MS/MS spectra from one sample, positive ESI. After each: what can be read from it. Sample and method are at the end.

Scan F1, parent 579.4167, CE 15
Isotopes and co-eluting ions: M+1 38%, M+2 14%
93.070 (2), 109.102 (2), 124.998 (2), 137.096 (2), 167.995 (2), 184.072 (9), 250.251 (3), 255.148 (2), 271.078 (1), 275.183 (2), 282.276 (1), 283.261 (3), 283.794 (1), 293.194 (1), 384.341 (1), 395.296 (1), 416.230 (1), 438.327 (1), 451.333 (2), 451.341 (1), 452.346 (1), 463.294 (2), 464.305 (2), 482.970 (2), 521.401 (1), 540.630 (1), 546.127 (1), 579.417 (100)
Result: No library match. Formula: undetermined. Observed at 9.7 min.

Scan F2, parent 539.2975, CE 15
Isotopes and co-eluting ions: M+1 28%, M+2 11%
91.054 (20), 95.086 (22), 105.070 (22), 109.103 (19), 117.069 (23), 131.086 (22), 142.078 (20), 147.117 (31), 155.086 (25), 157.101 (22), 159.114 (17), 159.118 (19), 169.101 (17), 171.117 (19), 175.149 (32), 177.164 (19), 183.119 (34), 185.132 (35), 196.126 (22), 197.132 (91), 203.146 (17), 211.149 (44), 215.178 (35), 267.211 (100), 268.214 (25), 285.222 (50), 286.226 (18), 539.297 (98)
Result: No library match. Formula: undetermined. Observed at 9.7 min.

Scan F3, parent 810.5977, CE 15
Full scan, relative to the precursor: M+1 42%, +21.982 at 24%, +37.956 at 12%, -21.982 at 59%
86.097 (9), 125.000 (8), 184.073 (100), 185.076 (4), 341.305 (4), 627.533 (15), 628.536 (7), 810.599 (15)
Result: C46H85NO8P+; most likely C46H84NO8P as [M+H]+. No structure assigned. Likely class: Glycerophospholipids. Observed at 9.6 min.
Annotated peaks: 810.599 C46H85NO8P+ precursor; 627.533 C41H71O4+; 125.000 C2H6O4P+; 86.097 C5H12N+

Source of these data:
Acquired on: Waters SYNAPT G2-S
